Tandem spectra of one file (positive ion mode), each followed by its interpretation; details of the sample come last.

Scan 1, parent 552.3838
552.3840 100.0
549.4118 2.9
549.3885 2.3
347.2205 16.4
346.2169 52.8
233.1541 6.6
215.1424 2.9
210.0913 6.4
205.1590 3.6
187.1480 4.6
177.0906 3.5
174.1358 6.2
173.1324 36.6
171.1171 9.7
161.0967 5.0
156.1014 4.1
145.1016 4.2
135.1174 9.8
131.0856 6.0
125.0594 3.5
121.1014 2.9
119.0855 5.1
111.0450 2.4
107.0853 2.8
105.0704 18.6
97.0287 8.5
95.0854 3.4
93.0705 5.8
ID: By mass alone: 173.1324 C13H17+, 171.1171 C13H15+, 145.1016 C11H13+, 131.0856 C10H11+, 125.0594 C7H9O2+, 119.0855 C9H11+, 107.0853 C8H11+, 105.0704 C8H9+, 97.0287 C5H5O2+, 95.0854 C7H11+, 93.0705 C7H9+. No formula scored well. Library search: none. It comes off at 1090 s.

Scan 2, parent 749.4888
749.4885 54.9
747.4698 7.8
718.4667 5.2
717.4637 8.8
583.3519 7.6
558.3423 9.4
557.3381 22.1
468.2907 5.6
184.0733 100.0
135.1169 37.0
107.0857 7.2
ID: By mass alone: 107.0857 C8H11+. No formula scored well. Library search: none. It comes off at 1086 s.

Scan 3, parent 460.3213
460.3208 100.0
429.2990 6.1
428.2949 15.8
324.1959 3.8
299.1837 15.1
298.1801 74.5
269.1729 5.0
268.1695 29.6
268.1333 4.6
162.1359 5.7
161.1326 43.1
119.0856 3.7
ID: Losses from the precursor: CH4O to 428.2949. By mass alone: 161.1326 C12H17+. Tentative formulas, best first: C31H42NO2+, score 0.31. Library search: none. It comes off at 1101 s.

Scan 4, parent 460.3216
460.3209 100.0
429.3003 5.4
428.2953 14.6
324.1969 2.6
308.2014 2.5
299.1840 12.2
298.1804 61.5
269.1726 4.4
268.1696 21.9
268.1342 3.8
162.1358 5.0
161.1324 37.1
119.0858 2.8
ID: Losses from the precursor: CH4O to 428.2953. By mass alone: 161.1324 C12H17+. No formula scored well. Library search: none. It comes off at 1099 s.

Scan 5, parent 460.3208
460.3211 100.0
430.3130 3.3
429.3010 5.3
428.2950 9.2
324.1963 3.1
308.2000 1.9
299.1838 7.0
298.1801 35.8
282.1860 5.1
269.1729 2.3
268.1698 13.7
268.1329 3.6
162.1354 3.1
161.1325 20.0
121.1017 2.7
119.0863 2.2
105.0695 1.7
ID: Losses from the precursor: CH4O to 428.2950. Tentative formulas, best first: C31H42NO2+, score 0.85. The first would be C31H41NO2 as [M+H]+. Under C31H42NO2+: peaks explained: 428.2950 C30H38NO+, 324.1963 C21H26NO2+, 308.2000 C21H26NO+, 298.1801 C19H24NO2+, 282.1860 C19H24NO+, 268.1698 C18H22NO+, 268.1329 C17H18NO2+, 161.1325 C12H17+, 119.0863 C9H11+, 105.0695 C8H9+. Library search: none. It comes off at 1093 s.

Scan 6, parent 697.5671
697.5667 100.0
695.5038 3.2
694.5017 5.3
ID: Reads as inorganic or metal-containing ion. It comes off at 1092 s.

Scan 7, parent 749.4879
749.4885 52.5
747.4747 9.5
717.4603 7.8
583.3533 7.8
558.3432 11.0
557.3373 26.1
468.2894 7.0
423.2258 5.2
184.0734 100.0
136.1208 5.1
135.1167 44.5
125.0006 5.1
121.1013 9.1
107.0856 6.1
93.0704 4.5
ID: By mass alone: 107.0856 C8H11+. Tentative formulas, best first: C48H65N2O5+, score 0.11. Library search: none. It comes off at 1088 s.

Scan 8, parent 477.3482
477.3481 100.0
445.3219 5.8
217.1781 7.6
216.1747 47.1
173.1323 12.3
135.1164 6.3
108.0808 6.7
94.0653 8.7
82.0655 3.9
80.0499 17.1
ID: Losses from the precursor: CH4O to 445.3219. By mass alone: 173.1323 C13H17+, 108.0808 C7H10N+, 94.0653 C6H8N+, 82.0655 C5H8N+, 80.0499 C5H6N+. Tentative formulas, best first: C31H45N2O2+, score 0.14. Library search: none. It comes off at 1097 s.

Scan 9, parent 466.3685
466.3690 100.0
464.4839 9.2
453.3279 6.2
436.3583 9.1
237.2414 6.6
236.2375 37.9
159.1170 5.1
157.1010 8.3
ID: Losses from the precursor: CH2O to 436.3583. By mass alone: 159.1170 C12H15+, 157.1010 C12H13+. Tentative formulas, best first: C31H48NO2+, score 0.40. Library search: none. It comes off at 1100 s.

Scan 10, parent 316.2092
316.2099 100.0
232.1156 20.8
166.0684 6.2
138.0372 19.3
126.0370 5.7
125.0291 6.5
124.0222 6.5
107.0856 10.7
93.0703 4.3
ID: Ion formula probably C20H30NS+. It comes off at 1086 s.
Peaks: 93.0703 = C7H9+ | 107.0856 = C8H11+ | 124.0222 = C6H6NS+ loss of C14H24 | 125.0291 = C6H7NS+• | 126.0370 = C6H8NS+ loss of C14H22 | 138.0372 = C7H8NS+ loss of C13H22 | 166.0684 = C9H12NS+ loss of C11H18 | 232.1156 = C14H18NS+ loss of C6H12 | 316.2099 = precursor

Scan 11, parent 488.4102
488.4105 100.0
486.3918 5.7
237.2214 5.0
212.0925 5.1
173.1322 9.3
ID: Ion formula probably C31H54NO3+. It comes off at 1088 s.
Peaks: 173.1322 = C13H17+ | 237.2214 = C16H29O+ | 488.4105 = precursor

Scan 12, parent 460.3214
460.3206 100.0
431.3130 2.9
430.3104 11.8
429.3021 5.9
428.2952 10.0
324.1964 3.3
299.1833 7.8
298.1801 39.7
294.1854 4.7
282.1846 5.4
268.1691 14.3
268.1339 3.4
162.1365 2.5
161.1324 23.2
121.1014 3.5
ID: Losses from the precursor: CH2O to 430.3104, CH4O to 428.2952. Tentative formulas, best first: C31H42NO2+, score 0.51. The first would be C31H41NO2 as [M+H]+. Under C31H42NO2+: main product ions: 430.3104 C30H40NO+, 428.2952 C30H38NO+, 324.1964 C21H26NO2+, 298.1801 C19H24NO2+, 294.1854 C20H24NO+, 282.1846 C19H24NO+, 268.1691 C18H22NO+, 268.1339 C17H18NO2+, 161.1324 C12H17+. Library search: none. It comes off at 1094 s.

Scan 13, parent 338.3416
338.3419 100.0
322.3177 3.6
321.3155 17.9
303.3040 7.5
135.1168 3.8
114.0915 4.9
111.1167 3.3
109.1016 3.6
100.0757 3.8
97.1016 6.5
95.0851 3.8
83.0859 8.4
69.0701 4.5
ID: Likely formula C22H43NO ([M+H]+, ion C22H44NO+). It comes off at 1084 s.
Peaks: 69.0701 = C5H9+ | 83.0859 = C6H11+ | 95.0851 = C7H11+ | 97.1016 = C7H13+ | 100.0757 = C5H10NO+ | 109.1016 = C8H13+ | 111.1167 = C8H15+ | 114.0915 = C6H12NO+ | 303.3040 = C22H39+ loss of H2O + NH3 | 321.3155 = C22H41O+ loss of NH3 | 338.3419 = precursor

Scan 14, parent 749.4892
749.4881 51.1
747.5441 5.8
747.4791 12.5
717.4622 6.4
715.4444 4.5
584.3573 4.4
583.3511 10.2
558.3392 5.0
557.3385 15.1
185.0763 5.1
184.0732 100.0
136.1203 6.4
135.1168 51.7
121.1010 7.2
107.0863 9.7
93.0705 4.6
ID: No formula scored well. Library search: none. It comes off at 1093 s.

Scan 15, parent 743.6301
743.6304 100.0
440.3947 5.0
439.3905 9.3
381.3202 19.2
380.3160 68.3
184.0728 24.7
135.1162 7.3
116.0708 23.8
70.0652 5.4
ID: By mass alone: 116.0708 C5H10NO2+, 70.0652 C4H8N+. No formula scored well. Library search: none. It comes off at 1098 s.

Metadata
Species: Dysidea (sponge)
Setting: Solomon Islands
Extract: dichloromethane-methanol (1:1)
Material: frozen sponge tissue
Method: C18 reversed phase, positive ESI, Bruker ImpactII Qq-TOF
Project: Mass spec data for marine sponges of disparate phylogeny
Tags: Marine sponge, Natural products
Repository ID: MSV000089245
